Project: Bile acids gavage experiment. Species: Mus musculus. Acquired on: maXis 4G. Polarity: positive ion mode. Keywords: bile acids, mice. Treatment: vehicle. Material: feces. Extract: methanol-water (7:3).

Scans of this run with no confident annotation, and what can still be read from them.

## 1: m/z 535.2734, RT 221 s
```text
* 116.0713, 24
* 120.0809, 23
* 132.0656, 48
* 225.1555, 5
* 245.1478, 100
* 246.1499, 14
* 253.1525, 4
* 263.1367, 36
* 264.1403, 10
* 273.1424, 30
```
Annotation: The ion is C26H39N4O8+.

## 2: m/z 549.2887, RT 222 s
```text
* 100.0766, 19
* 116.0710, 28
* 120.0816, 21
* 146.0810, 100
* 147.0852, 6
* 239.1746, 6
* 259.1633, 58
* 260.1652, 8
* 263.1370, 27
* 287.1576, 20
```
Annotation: Best ion formula, uncertain: C27H41N4O8+. Confidence 0.63.
Fragment ions: m/z 100.0766 C5H10NO+; m/z 116.0710 C5H10NO2+; m/z 120.0816 C8H10N+; m/z 146.0810 C6H12NO3+; m/z 239.1746 C13H23N2O2+

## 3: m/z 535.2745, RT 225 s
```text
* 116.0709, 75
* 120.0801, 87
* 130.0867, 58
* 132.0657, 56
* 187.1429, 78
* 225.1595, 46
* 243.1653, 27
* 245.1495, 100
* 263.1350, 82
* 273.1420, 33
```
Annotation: Best ion formula, uncertain: C26H39N4O8+. A better scan would help confirm this. Confidence 0.66.
Fragment ions: m/z 116.0709 C5H10NO2+; m/z 120.0801 C8H10N+; m/z 130.0867 C6H12NO2+; m/z 132.0657 C5H10NO3+; m/z 225.1595 C12H21N2O2+; m/z 245.1495 C11H21N2O4+; m/z 263.1350 C9H19N4O5+

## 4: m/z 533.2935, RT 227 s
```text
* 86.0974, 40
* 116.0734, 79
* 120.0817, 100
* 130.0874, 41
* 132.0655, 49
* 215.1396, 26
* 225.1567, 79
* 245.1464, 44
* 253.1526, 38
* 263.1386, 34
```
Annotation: Best ion formula, uncertain: C27H41N4O7+. Confidence 0.55.
Fragment ions: m/z 120.0817 C8H10N+; m/z 132.0655 C5H10NO3+; m/z 215.1396 C10H19N2O3+; m/z 263.1386 C14H19N2O3+

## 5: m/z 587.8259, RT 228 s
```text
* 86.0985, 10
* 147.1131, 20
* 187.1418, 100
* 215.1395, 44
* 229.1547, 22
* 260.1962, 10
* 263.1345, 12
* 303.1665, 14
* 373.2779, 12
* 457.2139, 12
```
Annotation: Fragments with one fitting formula: 147.1131 C6H15N2O2+.

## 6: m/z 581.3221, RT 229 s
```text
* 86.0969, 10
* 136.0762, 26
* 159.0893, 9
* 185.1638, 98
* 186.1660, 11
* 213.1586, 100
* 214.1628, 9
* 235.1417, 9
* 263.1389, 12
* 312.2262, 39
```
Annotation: Fragments with one fitting formula: 136.0762 C8H10NO+, 86.0969 C5H12N+.

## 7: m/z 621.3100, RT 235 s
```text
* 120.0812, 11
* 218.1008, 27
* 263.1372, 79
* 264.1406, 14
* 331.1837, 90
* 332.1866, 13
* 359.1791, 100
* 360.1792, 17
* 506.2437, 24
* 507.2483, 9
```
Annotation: Likely formula C30H44N4O10 ([M+H]+, ion C30H45N4O10+). A better scan would help confirm this. Confidence 0.78.
Fragment ions: m/z 120.0812 C8H10N+

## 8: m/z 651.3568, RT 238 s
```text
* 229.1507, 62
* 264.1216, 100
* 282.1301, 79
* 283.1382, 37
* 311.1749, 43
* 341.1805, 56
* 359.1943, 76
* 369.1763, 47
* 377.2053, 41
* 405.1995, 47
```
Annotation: Likely formula C32H50N4O10 ([M+H]+, ion C32H51N4O10+). A better scan would help confirm this. Confidence 0.82.
Ranked candidates for C32H50N4O10 [M+H]+: CC(C)CC(NC(=O)C(Cc1ccccc1)NCC(=O)C(O)C(O)C(O)CO)C(=O)NC(CC(C)C)C(=O)N1CCCC1C(=O)O (in silico), p=14%; other, p=86%
Fragment ions: m/z 264.1216 C12H16N4O3+•; m/z 282.1301 C9H20N3O7+; m/z 283.1382 C11H23O8+; m/z 311.1749 C19H23N2O2+; m/z 359.1943 C17H29NO7+•; m/z 377.2053 C20H29N2O5+

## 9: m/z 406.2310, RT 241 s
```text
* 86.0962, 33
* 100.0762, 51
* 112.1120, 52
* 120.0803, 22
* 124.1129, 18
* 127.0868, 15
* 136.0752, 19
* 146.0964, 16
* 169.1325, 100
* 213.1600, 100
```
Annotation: Best ion formula, uncertain: C21H32N3O5+. Confidence 0.71.
Fragment ions: m/z 86.0962 C5H12N+; m/z 100.0762 C5H10NO+; m/z 112.1120 C7H14N+; m/z 120.0803 C8H10N+; m/z 124.1129 C8H14N+; m/z 127.0868 C6H11N2O+; m/z 136.0752 C8H10NO+; m/z 146.0964 C10H12N+; m/z 169.1325 C9H17N2O+; m/z 213.1600 C11H21N2O2+

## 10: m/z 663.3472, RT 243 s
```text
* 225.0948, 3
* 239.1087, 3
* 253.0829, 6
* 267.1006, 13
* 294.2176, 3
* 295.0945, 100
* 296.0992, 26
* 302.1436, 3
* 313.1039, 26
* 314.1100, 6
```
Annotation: Likely Tynorphin, CC(C)C(N)C(=O)NC(C(=O)NC(Cc1ccc(O)cc1)C(=O)N1CCCC1C(=O)NC(Cc1c[nH]c2ccccc12)C(=O)O)C(C)C or a close isomer (C35H46N6O7, [M+H]+). A better scan would help confirm this. Confidence 0.70.
Ranked candidates for C35H46N6O7 [M+H]+: Tynorphin, CC(C)C(N)C(=O)NC(C(=O)NC(Cc1ccc(O)cc1)C(=O)N1CCCC1C(=O)NC(Cc1c[nH]c2ccccc12)C(=O)O)C(C)C, p=70%; other, p=30%
Fragment ions: m/z 253.0829 C12H9N6O+; m/z 267.1006 C17H15O3+; m/z 295.0945 C14H11N6O2+

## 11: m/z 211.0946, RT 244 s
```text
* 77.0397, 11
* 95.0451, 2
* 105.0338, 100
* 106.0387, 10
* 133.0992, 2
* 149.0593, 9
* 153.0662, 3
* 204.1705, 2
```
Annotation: [M+H]+ of C11H14O4, probably 2-(2-Hydroxyethoxy)ethyl benzoate, O=C(OCCOCCO)c1ccccc1. Confidence 0.71.
Ranked candidates for C11H14O4 [M+H]+: 2-(2-Hydroxyethoxy)ethyl benzoate, O=C(OCCOCCO)c1ccccc1, p=71%; other, p=29%
Fragment ions: m/z 105.0338 C7H5O+ benzoyl; m/z 149.0593 C9H9O2+ (*CCOC(=O)c1ccccc1)

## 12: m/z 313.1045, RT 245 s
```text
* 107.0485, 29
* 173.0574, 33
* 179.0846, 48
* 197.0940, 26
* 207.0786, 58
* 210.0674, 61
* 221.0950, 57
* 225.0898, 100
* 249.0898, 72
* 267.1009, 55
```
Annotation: Likely formula C18H16O5 ([M+H]+, ion C18H17O5+). Confidence 0.86.
Fragment ions: m/z 107.0485 C7H7O+; m/z 179.0846 C14H11+; m/z 210.0674 C14H10O2+•; m/z 221.0950 C16H13O+ (C2H4O4 lost); m/z 249.0898 C17H13O2+ (CH2O2 + H2O lost); m/z 267.1009 C17H15O3+ (CH2O2 lost)

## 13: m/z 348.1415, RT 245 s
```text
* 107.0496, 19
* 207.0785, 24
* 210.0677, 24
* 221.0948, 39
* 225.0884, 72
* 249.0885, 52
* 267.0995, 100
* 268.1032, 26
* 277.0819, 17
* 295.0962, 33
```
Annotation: The ion is C18H22NO6+. A better scan would help confirm this.

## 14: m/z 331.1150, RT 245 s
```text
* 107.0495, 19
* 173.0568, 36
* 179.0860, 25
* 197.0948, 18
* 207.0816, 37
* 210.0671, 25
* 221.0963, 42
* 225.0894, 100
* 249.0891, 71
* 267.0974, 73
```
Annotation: Best ion formula, uncertain: C18H19O6+. Another ion of the same compound would help confirm this.

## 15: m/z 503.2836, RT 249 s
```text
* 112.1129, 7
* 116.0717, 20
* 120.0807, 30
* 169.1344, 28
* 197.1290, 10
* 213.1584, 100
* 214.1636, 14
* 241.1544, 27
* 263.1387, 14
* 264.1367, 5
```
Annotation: Likely formula C26H38N4O6 ([M+H]+, ion C26H39N4O6+).
